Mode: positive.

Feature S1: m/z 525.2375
strong, 20-100%:
137.0578 171.1052 227.1276 [C12H19O4+] 245.1400 [C12H21O5+] 246.1452 267.1566 [C15H23O4+] 285.1247 [C21H17O+]
medium, 5-20%:
105.0360 163.0469 165.0885 177.0954 189.0865 189.1143 [C9H17O4+] 227.1022 244.0877 263.1178 265.1553 273.1626 [C21H21+] 295.1329 345.1541 [C16H25O8+] 374.1758 523.2369
Best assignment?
Best ion formula, uncertain: C26H37O11+. This scan alone may not settle the call. Observed at 3.0 min.
Chance of each structure for C26H36O11 [M+H]+: Secoisolariciresinol monoglucoside, COc1cc(CC(CO)C(COC2OC(CO)C(O)C(O)C2O)Cc2ccc(O)c(OC)c2)ccc1O (0.28); COc1cc(CC(CO)C(CO)Cc2ccc(OC3OC(CO)C(O)C(O)C3O)c(OC)c2)ccc1O (0.13); COc1cc(C(CCO)C(CCOC2OC(CO)C(O)C(O)C2O)c2ccc(O)c(OC)c2)ccc1O (0.04); something else (0.55)

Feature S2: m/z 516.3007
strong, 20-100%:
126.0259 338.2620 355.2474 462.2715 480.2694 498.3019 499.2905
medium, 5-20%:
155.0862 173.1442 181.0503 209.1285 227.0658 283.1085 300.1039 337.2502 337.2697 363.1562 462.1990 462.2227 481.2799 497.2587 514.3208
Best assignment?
Mass differences fit 3 H2O to 462.2715. Fragments with one fitting formula: 155.0862 C12H11+. No formula scored well. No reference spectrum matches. Observed at 3.7 min.

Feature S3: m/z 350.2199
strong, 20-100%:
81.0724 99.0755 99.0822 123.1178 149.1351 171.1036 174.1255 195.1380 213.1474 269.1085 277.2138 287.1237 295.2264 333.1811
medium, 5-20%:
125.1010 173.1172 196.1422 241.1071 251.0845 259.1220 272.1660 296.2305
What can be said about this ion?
Fragments with one fitting formula: 123.1178 C9H15+, 99.0822 C6H11O+. No formula scored well. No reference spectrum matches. Observed at 4.2 min.

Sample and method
Organism: Homo sapiens
Instrument: maXis
Preparation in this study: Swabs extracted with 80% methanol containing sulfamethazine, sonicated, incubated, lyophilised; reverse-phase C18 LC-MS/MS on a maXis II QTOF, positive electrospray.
Extract: 80% methanol
Method: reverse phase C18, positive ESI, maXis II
Treatment: decomposition of donor body outdoors
Material: skin swab
Clinical group: deceased
Study: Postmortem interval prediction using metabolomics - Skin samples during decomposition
